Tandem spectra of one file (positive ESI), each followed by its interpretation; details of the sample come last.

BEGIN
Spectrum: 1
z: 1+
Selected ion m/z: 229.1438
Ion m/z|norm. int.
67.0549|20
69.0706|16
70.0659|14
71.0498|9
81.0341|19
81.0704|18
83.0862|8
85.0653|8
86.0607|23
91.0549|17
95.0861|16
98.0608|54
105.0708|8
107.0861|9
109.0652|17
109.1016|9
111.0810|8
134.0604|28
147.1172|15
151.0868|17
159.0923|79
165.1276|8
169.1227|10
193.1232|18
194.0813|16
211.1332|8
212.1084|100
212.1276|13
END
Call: Losses from the precursor: 2 H2O to 193.1232. Small ions: 159.0923 C10H11N2+, 111.0810 C7H11O+, 109.1016 C8H13+, 109.0652 C7H9O+, 107.0861 C8H11+, 95.0861 C7H11+, 85.0653 C5H9O+, 83.0862 C6H11+, 81.0704 C6H9+, 81.0341 C5H5O+, 71.0498 C4H7O+, 70.0659 C4H8N+, 69.0706 C5H9+, 67.0549 C5H7+. Possible markers: 159.0923 (tryptophan immonium). No confident formula. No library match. Retention 10.7 min.

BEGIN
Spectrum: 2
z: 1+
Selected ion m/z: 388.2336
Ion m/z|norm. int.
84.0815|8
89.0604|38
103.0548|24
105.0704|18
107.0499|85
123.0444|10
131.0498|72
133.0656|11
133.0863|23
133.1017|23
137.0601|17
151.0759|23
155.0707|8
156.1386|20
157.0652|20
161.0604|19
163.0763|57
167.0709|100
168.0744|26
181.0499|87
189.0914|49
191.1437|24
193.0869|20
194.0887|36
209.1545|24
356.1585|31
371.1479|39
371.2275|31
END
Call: Tentative composition C19H34NO7+. Confidence 0.59. Retention 10.7 min.
Annotated peaks: 209.1545 C13H21O2+ loss of C6H13NO5; 193.0869 C11H13O3+ loss of C8H21NO4; 191.1437 C13H19O+ loss of C6H15NO6; 189.0914 C12H13O2+ loss of C7H21NO5; 181.0499 C9H9O4+; 167.0709 C9H11O3+; 163.0763 C10H11O2+; 161.0604 C10H9O2+; 157.0652 C11H9O+; 156.1386 C9H18NO+; 155.0707 C8H11O3+; 151.0759 C9H11O2+; 137.0601 C8H9O2+; 133.1017 C10H13+; 133.0863 C6H13O3+; 133.0656 C9H9O+; 131.0498 C9H7O+; 123.0444 C7H7O2+; 107.0499 C7H7O+; 105.0704 C8H9+; 103.0548 C8H7+; 89.0604 C4H9O2+

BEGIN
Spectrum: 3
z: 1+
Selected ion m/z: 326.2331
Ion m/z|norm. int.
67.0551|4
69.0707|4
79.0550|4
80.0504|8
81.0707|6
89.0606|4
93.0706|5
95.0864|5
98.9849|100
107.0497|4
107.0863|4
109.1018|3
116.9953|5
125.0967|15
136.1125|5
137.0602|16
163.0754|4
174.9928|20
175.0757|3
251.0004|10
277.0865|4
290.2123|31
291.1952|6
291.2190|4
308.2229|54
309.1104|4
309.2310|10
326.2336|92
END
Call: C18H32NO4+; most likely C18H31NO4 as [M+H]+. No structure assigned. Retention 10.6 min.

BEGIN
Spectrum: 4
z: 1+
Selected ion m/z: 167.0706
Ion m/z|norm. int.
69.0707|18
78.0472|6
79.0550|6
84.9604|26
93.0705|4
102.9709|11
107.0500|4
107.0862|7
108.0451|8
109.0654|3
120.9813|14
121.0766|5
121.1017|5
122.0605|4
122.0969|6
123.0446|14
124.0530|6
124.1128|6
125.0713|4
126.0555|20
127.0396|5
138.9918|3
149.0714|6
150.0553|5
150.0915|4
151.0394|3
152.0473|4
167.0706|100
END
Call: Ion formula C9H11O3+; adduct and structure open. Retention 10.7 min.

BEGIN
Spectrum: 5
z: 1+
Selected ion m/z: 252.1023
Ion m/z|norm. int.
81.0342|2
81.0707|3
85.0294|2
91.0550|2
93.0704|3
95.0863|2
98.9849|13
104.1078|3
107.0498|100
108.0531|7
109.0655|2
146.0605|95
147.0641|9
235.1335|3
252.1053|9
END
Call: C16H14NO2+; most likely C16H13NO2 as [M+H]+. No structure assigned. Confidence 0.78. Retention 10.6 min.
Annotated peaks: 252.1053 C16H14NO2+ precursor; 146.0605 C9H8NO+ loss of C7H6O; 107.0498 C7H7O+ loss of C9H7NO
Chance of each structure for C16H13NO2 [M+H]+: 1-[(4-hydroxyphenyl)methyl]indole-3-carbaldehyde, O=Cc1cn(Cc2ccc(O)cc2)c2ccccc12 0.10; none of these 0.90

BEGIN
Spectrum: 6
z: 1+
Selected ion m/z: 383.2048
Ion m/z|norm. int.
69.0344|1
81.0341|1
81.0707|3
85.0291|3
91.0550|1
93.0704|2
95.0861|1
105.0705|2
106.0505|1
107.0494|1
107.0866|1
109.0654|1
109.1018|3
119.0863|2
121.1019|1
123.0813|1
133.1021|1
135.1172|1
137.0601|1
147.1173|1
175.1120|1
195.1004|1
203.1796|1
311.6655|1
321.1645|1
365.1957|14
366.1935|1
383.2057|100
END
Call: Losses from the precursor: H2O to 365.1957. Small ions: 147.1173 C11H15+, 135.1172 C10H15+, 133.1021 C10H13+, 123.0813 C8H11O+, 121.1019 C9H13+, 119.0863 C9H11+, 109.1018 C8H13+, 109.0654 C7H9O+, 107.0866 C8H11+, 107.0494 C7H7O+, 106.0505 C3H8NO3+, 105.0705 C8H9+, 95.0861 C7H11+, 93.0704 C7H9+, 91.0550 C7H7+, 85.0291 C4H5O2+, 81.0707 C6H9+, 81.0341 C5H5O+. Ranked ion formulas (unconfirmed): C18H32NaO7+ (score 0.29, explains 84%); C24H31O2S+ (score 0.24, explains 80%). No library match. Retention 10.6 min.

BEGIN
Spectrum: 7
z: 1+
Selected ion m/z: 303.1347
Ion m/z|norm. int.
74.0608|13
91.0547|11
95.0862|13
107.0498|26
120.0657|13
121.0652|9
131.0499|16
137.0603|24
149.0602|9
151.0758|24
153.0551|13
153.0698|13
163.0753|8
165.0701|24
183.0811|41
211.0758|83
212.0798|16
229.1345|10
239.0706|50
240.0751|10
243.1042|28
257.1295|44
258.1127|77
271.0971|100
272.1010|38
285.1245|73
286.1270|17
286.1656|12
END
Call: Losses from the precursor: H2O to 285.1245, CH2O2 to 257.1295. Small ions: 153.0551 C8H9O3+, 121.0652 C8H9O+, 107.0498 C7H7O+, 95.0862 C7H11+, 91.0547 C7H7+, 74.0608 C3H8NO+. No confident formula. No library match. Retention 10.6 min.

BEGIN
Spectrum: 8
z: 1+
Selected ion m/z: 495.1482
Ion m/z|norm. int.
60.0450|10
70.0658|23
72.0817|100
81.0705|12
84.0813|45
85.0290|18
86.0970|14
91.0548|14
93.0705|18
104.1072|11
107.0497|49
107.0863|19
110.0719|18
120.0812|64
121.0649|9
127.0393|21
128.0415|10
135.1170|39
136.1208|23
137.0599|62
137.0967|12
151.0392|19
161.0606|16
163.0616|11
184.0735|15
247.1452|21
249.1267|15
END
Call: Small ions: 137.0967 C9H13O+, 127.0393 C6H7O3+, 120.0812 C8H10N+, 110.0719 C5H8N3+, 107.0863 C8H11+, 107.0497 C7H7O+, 104.1072 C5H14NO+, 93.0705 C7H9+, 91.0548 C7H7+, 86.0970 C5H12N+, 85.0290 C4H5O2+, 84.0813 C5H10N+, 81.0705 C6H9+, 70.0658 C4H8N+, 60.0450 C2H6NO+. Possible markers: 120.0812 (phenylalanine immonium), 110.0719 (histidine immonium), 84.0813 (lysine or pipecolate immonium). No confident formula. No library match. Retention 10.7 min.

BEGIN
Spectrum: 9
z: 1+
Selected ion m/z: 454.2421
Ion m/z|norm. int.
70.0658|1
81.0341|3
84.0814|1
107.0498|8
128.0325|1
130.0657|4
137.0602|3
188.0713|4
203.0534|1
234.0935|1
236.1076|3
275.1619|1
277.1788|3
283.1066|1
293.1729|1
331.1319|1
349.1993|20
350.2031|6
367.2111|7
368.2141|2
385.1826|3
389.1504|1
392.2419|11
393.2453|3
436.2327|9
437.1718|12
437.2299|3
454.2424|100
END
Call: C21H37NNaO8+; most likely C21H37NO8 as [M+Na]+. No structure assigned. Confidence 0.97. Retention 10.6 min.
Annotated peaks: 454.2424 C21H37NNaO8+ precursor; 436.2327 C21H35NNaO7+ loss of H2O; 392.2419 C20H35NNaO5+ loss of CH2O3; 367.2111 C18H32NaO6+ loss of C3H5NO2; 277.1788 C15H26NaO3+ loss of C6H11NO5; 236.1076 C16H14NO+; 234.0935 C16H12NO+; 203.0534 C6H12NaO6+; 188.0713 C11H10NO2+; 137.0602 C8H9O2+; 130.0657 C9H8N+; 128.0325 C3H7NNaO3+; 107.0498 C7H7O+; 84.0814 C5H10N+; 81.0341 C5H5O+; 70.0658 C4H8N+

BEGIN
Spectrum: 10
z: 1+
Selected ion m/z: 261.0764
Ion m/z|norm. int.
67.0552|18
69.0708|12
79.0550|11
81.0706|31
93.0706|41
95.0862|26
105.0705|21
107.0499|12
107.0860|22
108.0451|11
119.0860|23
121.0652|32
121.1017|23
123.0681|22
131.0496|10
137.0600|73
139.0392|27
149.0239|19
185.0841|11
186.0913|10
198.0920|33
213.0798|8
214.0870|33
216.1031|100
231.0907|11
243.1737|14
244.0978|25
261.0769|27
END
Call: Ion formula C14H13O5+; adduct and structure open. Another ion of the same compound would help confirm this. Retention 10.6 min.

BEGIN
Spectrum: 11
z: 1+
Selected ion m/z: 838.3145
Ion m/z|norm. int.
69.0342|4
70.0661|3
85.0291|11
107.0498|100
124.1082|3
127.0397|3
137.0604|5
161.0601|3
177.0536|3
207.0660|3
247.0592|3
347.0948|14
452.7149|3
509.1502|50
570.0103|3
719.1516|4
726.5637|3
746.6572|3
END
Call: Small ions: 137.0604 C8H9O2+, 107.0498 C7H7O+, 85.0291 C4H5O2+. No confident formula. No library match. Retention 10.6 min.

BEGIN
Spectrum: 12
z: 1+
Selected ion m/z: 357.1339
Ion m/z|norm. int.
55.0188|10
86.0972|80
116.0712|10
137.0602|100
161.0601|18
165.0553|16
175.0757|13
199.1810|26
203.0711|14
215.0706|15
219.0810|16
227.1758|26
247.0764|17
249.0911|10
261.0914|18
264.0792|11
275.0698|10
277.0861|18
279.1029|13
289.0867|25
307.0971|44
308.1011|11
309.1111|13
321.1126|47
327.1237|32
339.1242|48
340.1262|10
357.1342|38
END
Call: Losses from the precursor: H2O to 339.1242, CH2O to 327.1237. Small ions: 116.0712 C5H10NO2+, 86.0972 C5H12N+. Possible markers: 86.0972 (leucine or isoleucine immonium). No confident formula. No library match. Retention 10.7 min.

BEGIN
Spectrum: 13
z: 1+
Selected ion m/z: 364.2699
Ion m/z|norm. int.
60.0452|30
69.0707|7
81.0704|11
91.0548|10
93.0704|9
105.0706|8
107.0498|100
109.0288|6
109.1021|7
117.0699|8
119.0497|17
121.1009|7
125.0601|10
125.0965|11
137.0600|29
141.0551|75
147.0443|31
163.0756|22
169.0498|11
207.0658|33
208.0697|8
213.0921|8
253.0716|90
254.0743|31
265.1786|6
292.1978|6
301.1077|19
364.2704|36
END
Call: Tentative composition C18H38NO6+. Another ion of the same compound would help confirm this. Confidence 0.60. Retention 10.7 min.
Annotated peaks: 364.2704 C18H38NO6+ precursor; 169.0498 C8H9O4+ loss of C10H29NO2; 163.0756 C10H11O2+; 147.0443 C9H7O2+; 141.0551 C7H9O3+; 137.0600 C8H9O2+; 125.0965 C8H13O+; 125.0601 C7H9O2+; 121.1009 C9H13+; 119.0497 C8H7O+; 117.0699 C9H9+; 109.1021 C8H13+; 109.0288 C6H5O2+; 107.0498 C7H7O+; 105.0706 C8H9+; 93.0704 C7H9+; 91.0548 C7H7+; 81.0704 C6H9+; 69.0707 C5H9+

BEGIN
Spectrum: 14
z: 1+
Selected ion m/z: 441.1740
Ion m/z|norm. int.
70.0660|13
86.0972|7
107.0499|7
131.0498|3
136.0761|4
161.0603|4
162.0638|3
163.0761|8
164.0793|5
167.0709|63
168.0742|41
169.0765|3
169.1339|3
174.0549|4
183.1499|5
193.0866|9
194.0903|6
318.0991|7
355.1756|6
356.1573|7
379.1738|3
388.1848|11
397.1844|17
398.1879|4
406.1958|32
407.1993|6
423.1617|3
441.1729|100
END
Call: Losses from the precursor: CO2 to 397.1844. Small ions: 136.0761 C8H10NO+, 107.0499 C7H7O+, 86.0972 C5H12N+. No confident formula. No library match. Retention 10.7 min.

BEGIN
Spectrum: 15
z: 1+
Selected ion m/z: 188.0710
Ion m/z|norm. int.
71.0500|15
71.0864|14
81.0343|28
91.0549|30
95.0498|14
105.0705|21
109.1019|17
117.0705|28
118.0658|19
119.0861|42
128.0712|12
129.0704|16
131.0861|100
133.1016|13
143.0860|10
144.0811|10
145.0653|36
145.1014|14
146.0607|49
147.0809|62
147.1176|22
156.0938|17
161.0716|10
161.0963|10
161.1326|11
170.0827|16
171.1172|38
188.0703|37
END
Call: Ion formula C11H10NO2+; adduct and structure open. This scan alone may not settle the call. Much of the strong signal is not assigned to this ion. Retention 10.7 min.

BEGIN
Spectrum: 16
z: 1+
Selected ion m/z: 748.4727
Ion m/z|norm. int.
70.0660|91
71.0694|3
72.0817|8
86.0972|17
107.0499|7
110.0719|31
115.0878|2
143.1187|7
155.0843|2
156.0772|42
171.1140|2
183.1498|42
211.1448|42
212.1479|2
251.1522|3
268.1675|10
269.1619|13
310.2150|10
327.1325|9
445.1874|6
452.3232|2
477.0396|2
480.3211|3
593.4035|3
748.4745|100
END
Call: Small ions: 156.0772 C6H10N3O2+, 143.1187 C7H15N2O+, 110.0719 C5H8N3+, 107.0499 C7H7O+, 86.0972 C5H12N+, 70.0660 C4H8N+. Possible markers: 110.0719 (histidine immonium), 86.0972 (leucine or isoleucine immonium), 70.0660 (proline immonium). No confident formula. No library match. Retention 10.7 min.

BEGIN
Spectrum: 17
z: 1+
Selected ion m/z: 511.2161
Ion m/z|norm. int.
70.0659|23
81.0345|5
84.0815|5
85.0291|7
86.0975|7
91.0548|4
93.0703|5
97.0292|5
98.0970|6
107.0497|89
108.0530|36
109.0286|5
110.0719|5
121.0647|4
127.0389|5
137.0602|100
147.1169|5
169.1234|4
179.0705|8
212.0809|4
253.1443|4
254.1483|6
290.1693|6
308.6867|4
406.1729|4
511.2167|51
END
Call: Small ions: 110.0719 C5H8N3+, 107.0497 C7H7O+, 98.0970 C6H12N+, 97.0292 C5H5O2+, 85.0291 C4H5O2+, 70.0659 C4H8N+. Possible markers: 70.0659 (proline immonium). No confident formula. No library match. Retention 10.6 min.

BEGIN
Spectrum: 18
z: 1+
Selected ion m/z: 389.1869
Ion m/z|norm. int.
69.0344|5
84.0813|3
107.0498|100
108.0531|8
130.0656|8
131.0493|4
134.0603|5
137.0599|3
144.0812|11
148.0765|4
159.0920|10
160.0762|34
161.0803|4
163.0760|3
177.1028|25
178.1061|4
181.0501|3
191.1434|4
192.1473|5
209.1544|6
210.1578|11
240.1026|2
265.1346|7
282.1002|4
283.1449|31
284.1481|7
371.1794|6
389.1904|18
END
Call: Tentative composition C24H25N2O3+. Confidence 0.65. Retention 10.6 min.
Annotated peaks: 389.1904 C24H25N2O3+ precursor; 283.1449 C17H19N2O2+ loss of C7H6O; 265.1346 C17H17N2O+ loss of C7H8O2; 177.1028 C10H13N2O+; 160.0762 C10H10NO+; 159.0920 C10H11N2+; 148.0765 C9H10NO+; 144.0812 C10H10N+; 134.0603 C8H8NO+; 131.0493 C9H7O+; 130.0656 C9H8N+; 107.0498 C7H7O+; 69.0344 C4H5O+

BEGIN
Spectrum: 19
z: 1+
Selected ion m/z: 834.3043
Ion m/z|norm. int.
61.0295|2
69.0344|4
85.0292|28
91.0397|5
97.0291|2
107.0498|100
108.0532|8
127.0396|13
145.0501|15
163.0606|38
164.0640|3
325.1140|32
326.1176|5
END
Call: Tentative composition C36H52NO21+. Confidence 0.53. Retention 10.7 min.
Annotated peaks: 325.1140 C12H21O10+; 163.0606 C6H11O5+; 145.0501 C6H9O4+; 127.0396 C6H7O3+; 107.0498 C7H7O+; 91.0397 C3H7O3+; 85.0292 C4H5O2+; 69.0344 C4H5O+

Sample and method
Sample origin: Cyrtopodium glutiniferum
Acquired on: Q Exactive Plus
Preparation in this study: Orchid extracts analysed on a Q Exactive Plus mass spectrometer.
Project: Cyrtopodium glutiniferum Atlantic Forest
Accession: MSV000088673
